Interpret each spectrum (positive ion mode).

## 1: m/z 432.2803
89.0604; 100 [C4H9O2+ from *CCOCCO]
415.2545; 59 [C18H39O10+]
133.0864; 50 [C6H13O3+ from *CCOCCOCCO]
177.1125; 17 [C8H17O4+ from *CCOCCOCCOCCO]
416.2577; 9
432.2808; 8 [C18H42NO10+ precursor]
87.0449; 6 [C4H7O2+]
221.1385; 5 [C10H21O5+ from *CCOCCOCCOCCOCCO]
Result: Likely Nonaethylene glycol, OCCOCCOCCOCCOCCOCCOCCOCCOCCO (C18H38O10, [M+NH4]+). Likely class: Organooxygen compounds. Estimated probability 0.87. Eluted at 1.8 min.
Structure candidates for C18H38O10 [M+NH4]+, most likely first: 0.87 Nonaethylene glycol, OCCOCCOCCOCCOCCOCCOCCOCCOCCO; 0.13 none of these

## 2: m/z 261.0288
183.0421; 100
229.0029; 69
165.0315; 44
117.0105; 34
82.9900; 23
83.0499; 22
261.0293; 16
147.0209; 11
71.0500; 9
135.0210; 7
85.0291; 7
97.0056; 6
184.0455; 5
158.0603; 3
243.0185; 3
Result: Likely calcium adduct ion: CaC8H13O7+. Estimated probability 0.67. Eluted at 1.8 min.

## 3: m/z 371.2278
103.0396; 100 [C4H7O3+]
89.0604; 79 [C4H9O2+]
133.0863; 44 [C6H13O3+]
88.1128; 32
59.0613; 25
117.0551; 21 [C5H9O3+]
355.1599; 19
102.1283; 18
309.1551; 17 [C13H25O8+]
147.0655; 17 [C6H11O4+]
87.0448; 14 [C4H7O2+]
177.1125; 13 [C8H17O4+]
371.2267; 12 [C16H35O9+ precursor]
279.1444; 12
59.0500; 11 [C3H7O+]
103.0761; 9 [C5H11O2+]
235.1178; 8
355.1982; 7 [C15H31O9+]
111.0445; 7 [C6H7O2+]
129.0549; 6 [C6H9O3+]
74.0972; 5
131.0706; 5 [C6H11O3+]
101.0601; 5 [C5H9O2+]
191.0919; 5 [C8H15O5+]
163.0965; 4 [C7H15O4+]
207.1227; 4
121.0861; 4
119.0707; 4
Result: Tentatively Octaethylene glycol, OCCOCCOCCOCCOCCOCCOCCOCCO (C16H34O9, [M+H]+). Estimated probability 0.65. Eluted at 1.8 min.
Structure candidates for C16H34O9 [M+H]+, most likely first: 0.65 Octaethylene glycol, OCCOCCOCCOCCOCCOCCOCCOCCO; 0.35 none of these

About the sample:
Organism or sample type: Homo sapiens
Instrument: Q-Exactive
Preparation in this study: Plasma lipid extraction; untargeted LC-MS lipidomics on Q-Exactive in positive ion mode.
Clinical group: normal control
Method: positive mode LC-MS, Q-Exactive
Material: plasma
Title: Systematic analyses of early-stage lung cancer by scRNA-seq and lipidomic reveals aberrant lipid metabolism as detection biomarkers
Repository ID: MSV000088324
